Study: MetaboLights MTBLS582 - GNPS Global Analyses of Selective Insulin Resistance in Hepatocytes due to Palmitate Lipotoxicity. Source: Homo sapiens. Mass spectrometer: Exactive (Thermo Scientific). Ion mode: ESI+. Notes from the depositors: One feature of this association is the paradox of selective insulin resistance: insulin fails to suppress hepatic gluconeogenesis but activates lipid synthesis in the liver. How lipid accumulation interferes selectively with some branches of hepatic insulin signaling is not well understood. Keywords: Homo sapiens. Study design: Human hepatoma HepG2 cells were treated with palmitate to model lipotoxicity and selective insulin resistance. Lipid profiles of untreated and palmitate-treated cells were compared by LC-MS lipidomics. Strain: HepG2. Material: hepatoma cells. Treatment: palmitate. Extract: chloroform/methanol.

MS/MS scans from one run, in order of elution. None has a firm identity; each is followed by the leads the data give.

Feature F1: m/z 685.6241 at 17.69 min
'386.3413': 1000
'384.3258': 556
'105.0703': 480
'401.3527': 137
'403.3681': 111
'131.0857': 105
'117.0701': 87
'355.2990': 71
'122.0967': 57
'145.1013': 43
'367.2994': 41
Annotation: Tentative composition C44H81N2O3+.

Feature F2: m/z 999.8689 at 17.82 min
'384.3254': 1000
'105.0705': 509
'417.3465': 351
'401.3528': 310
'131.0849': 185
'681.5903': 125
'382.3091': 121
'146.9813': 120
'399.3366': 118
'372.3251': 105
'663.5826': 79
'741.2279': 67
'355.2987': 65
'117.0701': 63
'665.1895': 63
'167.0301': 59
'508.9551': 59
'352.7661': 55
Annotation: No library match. No formula scored well. Low-mass fragments fit 117.0701 C9H9+, 105.0705 C8H9+.

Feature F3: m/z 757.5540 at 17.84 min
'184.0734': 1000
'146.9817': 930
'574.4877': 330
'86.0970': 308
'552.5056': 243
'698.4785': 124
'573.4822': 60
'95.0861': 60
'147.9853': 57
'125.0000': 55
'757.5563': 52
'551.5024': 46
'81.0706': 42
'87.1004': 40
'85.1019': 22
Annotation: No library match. No formula scored well. Low-mass fragments fit 95.0861 C7H11+, 86.0970 C5H12N+.

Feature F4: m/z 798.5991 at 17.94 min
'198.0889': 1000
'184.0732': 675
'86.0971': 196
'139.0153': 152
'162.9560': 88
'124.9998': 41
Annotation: Tentative composition C45H85NO8P+. Likely class: Glycerophospholipids.
Fragment ions: m/z 86.0971 C5H12N+; m/z 124.9998 C2H6O4P+; m/z 139.0153 C3H8O4P+; m/z 184.0732 C5H15NO4P+; m/z 198.0889 C6H17NO4P+

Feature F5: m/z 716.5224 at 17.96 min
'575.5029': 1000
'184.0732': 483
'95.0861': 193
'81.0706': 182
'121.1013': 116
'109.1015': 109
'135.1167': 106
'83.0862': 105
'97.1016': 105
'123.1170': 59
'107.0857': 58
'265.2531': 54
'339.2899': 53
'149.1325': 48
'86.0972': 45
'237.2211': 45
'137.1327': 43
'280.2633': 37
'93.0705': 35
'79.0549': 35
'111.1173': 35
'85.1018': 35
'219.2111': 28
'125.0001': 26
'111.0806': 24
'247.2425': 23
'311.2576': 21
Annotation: Composition C39H75NO8P+; not identified further. Likely class: Glycerophospholipids.
Fragment ions: m/z 81.0706 C6H9+; m/z 83.0862 C6H11+; m/z 86.0972 C5H12N+; m/z 95.0861 C7H11+; m/z 97.1016 C7H13+; m/z 107.0857 C8H11+; m/z 109.1015 C8H13+; m/z 121.1013 C9H13+; m/z 123.1170 C9H15+; m/z 135.1167 C10H15+; m/z 137.1327 C10H17+; m/z 149.1325 C11H17+; m/z 184.0732 C5H15NO4P+; m/z 265.2531 C18H33O+; m/z 339.2899 C21H39O3+

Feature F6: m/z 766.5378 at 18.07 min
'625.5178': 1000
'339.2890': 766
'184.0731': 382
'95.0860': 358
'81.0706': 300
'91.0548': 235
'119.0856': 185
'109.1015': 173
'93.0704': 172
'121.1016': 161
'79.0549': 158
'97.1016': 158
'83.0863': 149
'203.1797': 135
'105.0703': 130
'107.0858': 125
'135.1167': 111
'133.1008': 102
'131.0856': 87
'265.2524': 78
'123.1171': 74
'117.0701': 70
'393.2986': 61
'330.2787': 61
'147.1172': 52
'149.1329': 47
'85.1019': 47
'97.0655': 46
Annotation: Composition C43H77NO8P+; not identified further. Likely class: Glycerophospholipids.
Fragment ions: m/z 79.0549 C6H7+; m/z 81.0706 C6H9+; m/z 83.0863 C6H11+; m/z 85.1019 C6H13+; m/z 91.0548 C7H7+; m/z 93.0704 C7H9+; m/z 95.0860 C7H11+; m/z 97.0655 C6H9O+; m/z 97.1016 C7H13+; m/z 105.0703 C8H9+; m/z 107.0858 C8H11+; m/z 109.1015 C8H13+; m/z 117.0701 C9H9+; m/z 119.0856 C9H11+; m/z 121.1016 C9H13+; m/z 123.1171 C9H15+; m/z 131.0856 C10H11+; m/z 133.1008 C10H13+; m/z 135.1167 C10H15+; m/z 147.1172 C11H15+; m/z 149.1329 C11H17+; m/z 184.0731 C5H15NO4P+; m/z 203.1797 C15H23+

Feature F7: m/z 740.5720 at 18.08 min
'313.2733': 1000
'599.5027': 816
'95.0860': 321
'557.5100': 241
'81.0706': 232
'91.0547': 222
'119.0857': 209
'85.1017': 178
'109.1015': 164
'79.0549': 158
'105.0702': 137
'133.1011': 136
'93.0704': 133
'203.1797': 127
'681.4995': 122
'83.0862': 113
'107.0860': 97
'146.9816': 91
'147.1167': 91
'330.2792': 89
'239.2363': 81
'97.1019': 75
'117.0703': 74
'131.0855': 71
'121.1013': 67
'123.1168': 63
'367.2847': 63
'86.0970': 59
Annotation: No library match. No formula scored well. Low-mass fragments fit 131.0855 C10H11+, 123.1168 C9H15+, 121.1013 C9H13+, 119.0857 C9H11+, 117.0703 C9H9+, 109.1015 C8H13+, 107.0860 C8H11+, 105.0702 C8H9+, 97.1019 C7H13+, 95.0860 C7H11+, 93.0704 C7H9+, 91.0547 C7H7+, 86.0970 C5H12N+, 85.1017 C6H13+, 83.0862 C6H11+, 81.0706 C6H9+, 79.0549 C6H7+.

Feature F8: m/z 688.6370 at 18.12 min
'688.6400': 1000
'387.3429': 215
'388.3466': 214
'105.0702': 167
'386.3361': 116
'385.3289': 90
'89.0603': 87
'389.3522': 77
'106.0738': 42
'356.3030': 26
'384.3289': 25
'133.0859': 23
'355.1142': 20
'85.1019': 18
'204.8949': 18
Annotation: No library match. No formula scored well. Low-mass fragments fit 105.0702 C8H9+, 89.0603 C4H9O2+, 85.1019 C6H13+.

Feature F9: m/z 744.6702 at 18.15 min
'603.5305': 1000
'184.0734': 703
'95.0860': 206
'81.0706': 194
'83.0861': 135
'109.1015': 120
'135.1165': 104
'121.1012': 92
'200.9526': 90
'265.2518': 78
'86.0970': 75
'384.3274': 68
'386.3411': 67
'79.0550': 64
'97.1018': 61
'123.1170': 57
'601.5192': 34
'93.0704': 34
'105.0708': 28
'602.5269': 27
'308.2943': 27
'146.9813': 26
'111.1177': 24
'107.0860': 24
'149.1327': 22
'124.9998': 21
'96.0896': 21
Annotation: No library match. No formula scored well. Low-mass fragments fit 123.1170 C9H15+, 121.1012 C9H13+, 109.1015 C8H13+, 97.1018 C7H13+, 95.0860 C7H11+, 86.0970 C5H12N+, 83.0861 C6H11+, 81.0706 C6H9+, 79.0550 C6H7+.

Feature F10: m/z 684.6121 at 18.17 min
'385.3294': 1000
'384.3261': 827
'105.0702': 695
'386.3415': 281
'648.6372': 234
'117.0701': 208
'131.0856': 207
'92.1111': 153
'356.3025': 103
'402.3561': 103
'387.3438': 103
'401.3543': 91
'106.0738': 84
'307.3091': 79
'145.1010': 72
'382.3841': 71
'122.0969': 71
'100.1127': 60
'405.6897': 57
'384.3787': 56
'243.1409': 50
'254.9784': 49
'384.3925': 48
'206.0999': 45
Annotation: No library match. No formula scored well. Mass differences fit HCl to 648.6372. Low-mass fragments fit 131.0856 C10H11+, 122.0969 C8H12N+, 117.0701 C9H9+, 105.0702 C8H9+, 100.1127 C6H14N+.

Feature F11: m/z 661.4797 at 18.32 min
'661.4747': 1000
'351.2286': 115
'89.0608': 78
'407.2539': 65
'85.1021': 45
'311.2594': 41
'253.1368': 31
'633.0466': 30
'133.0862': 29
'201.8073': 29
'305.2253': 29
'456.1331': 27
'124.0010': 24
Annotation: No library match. No formula scored well. Low-mass fragments fit 133.0862 C6H13O3+, 85.1021 C6H13+.

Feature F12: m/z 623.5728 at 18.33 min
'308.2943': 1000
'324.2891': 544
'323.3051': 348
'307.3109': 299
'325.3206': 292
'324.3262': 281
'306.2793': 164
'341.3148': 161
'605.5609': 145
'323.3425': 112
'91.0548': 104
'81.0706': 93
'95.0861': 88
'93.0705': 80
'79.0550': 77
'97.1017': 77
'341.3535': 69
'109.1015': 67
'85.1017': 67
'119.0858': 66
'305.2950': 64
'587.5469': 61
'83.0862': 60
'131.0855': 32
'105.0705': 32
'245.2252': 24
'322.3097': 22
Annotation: Likely formula C38H74N2O4 ([M+H]+, ion C38H75N2O4+).

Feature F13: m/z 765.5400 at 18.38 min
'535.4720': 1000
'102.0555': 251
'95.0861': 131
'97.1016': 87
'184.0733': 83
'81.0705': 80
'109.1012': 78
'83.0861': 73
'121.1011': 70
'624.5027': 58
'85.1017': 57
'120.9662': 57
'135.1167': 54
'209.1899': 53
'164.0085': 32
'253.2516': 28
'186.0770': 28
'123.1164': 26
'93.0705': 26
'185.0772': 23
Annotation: Tentative composition C42H79NaO8P+. Another ion of the same compound would help confirm this.
Fragment ions: m/z 81.0705 C6H9+; m/z 83.0861 C6H11+; m/z 85.1017 C6H13+; m/z 95.0861 C7H11+; m/z 97.1016 C7H13+; m/z 109.1012 C8H13+; m/z 121.1011 C9H13+; m/z 135.1167 C10H15+; m/z 209.1899 C14H25O+; m/z 535.4720 C32H64NaO4+

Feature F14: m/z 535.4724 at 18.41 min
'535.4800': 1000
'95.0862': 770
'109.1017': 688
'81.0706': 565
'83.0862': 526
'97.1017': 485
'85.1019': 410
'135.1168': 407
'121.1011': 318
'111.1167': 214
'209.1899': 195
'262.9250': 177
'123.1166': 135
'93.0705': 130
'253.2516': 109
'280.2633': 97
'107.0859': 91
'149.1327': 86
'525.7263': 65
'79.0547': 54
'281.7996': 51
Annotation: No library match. Formula candidates: C34H63O4+ 0.89. If right, neutral C34H62O4, [M+H]+. Assuming C34H63O4+: peaks explained: 209.1899 C14H25O+, 149.1327 C11H17+, 135.1168 C10H15+, 123.1166 C9H15+, 121.1011 C9H13+, 111.1167 C8H15+, 109.1017 C8H13+, 107.0859 C8H11+, 97.1017 C7H13+, 95.0862 C7H11+, 93.0705 C7H9+, 85.1019 C6H13+, 83.0862 C6H11+, 81.0706 C6H9+, 79.0547 C6H7+.

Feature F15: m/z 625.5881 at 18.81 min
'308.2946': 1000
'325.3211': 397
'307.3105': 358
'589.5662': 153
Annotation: Composition C38H77N2O4+; not identified further.

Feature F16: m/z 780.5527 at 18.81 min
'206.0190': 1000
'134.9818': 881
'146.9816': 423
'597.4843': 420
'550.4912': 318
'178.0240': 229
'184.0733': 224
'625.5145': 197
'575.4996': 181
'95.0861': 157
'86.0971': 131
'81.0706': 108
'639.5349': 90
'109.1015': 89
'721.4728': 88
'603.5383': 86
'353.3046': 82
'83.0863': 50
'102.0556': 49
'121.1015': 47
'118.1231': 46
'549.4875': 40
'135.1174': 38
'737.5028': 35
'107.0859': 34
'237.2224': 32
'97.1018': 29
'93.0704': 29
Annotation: Tentative composition C42H80NNaO8P+. Likely class: Glycerophospholipids.
Fragment ions: m/z 81.0706 C6H9+; m/z 83.0863 C6H11+; m/z 86.0971 C5H12N+; m/z 95.0861 C7H11+; m/z 102.0556 C4H8NO2+; m/z 109.1015 C8H13+; m/z 118.1231 C6H16NO+; m/z 121.1015 C9H13+; m/z 134.9818 CH5NaO4P+; m/z 146.9816 C2H5NaO4P+; m/z 178.0240 C3H10NNaO4P+; m/z 206.0190 C4H10NNaO5P+; m/z 353.3046 C20H42NaO3+; m/z 603.5383 C39H71O4+

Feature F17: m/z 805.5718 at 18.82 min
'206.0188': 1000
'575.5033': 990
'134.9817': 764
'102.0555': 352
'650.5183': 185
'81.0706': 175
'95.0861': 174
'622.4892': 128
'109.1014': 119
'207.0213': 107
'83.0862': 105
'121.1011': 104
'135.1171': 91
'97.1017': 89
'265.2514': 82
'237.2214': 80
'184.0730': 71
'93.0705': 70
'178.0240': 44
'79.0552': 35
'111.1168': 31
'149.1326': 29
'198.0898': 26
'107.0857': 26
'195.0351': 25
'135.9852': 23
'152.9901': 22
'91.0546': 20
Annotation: Tentative composition C42H82N2O10P+. This scan alone may not settle the call.
Fragment ions: m/z 81.0706 C6H9+; m/z 83.0862 C6H11+; m/z 93.0705 C7H9+; m/z 95.0861 C7H11+; m/z 97.1017 C7H13+; m/z 102.0555 C4H8NO2+; m/z 109.1014 C8H13+; m/z 121.1011 C9H13+; m/z 135.1171 C10H15+; m/z 237.2214 C16H29O+; m/z 575.5033 C32H67N2O6+; m/z 650.5183 C38H71N2O4P+•

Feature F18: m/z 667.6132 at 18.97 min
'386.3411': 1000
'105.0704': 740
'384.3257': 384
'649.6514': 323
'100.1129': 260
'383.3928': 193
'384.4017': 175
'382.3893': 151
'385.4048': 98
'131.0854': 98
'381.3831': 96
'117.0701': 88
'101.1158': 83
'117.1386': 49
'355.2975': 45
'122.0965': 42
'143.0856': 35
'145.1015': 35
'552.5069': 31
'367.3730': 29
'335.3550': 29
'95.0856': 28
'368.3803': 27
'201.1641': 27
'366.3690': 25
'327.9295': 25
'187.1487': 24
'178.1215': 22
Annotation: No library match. No formula scored well. Low-mass fragments fit 117.0701 C9H9+, 105.0704 C8H9+, 100.1129 C6H14N+.

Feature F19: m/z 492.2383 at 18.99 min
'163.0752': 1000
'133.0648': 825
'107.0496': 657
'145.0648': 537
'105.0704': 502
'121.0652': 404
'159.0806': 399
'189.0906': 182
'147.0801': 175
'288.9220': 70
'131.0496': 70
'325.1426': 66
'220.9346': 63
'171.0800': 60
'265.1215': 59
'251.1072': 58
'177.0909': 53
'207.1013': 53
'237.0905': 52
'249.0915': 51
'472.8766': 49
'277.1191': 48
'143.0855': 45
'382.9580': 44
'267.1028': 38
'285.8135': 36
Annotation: Likely formula C29H30O6 ([M+NH4]+, ion C29H34NO6+). Likely class: Benzene and substituted derivatives.
Fragment ions: m/z 105.0704 C8H9+; m/z 107.0496 C7H7O+; m/z 121.0652 C8H9O+; m/z 131.0496 C9H7O+; m/z 133.0648 C9H9O+; m/z 143.0855 C11H11+; m/z 145.0648 C10H9O+; m/z 147.0801 C10H11O+; m/z 159.0806 C11H11O+; m/z 163.0752 C10H11O2+; m/z 177.0909 C11H13O2+; m/z 249.0915 C17H13O2+; m/z 251.1072 C17H15O2+
Possible structures for C29H30O6 [M+NH4]+ (probability): c1ccc(OCC2CO2)c(Cc2cccc(Cc3ccccc3OCC3CO3)c2OCC2CO2)c1 9%; CC(c1ccc(OCC2CO2)cc1)(c1ccc(OCC2CO2)cc1)c1ccc(OCC2CO2)cc1 6%; c1cc(OCC2CO2)ccc1Cc1ccc(Cc2ccc(OCC3CO3)cc2)c(OCC2CO2)c1 4%; not listed 81%
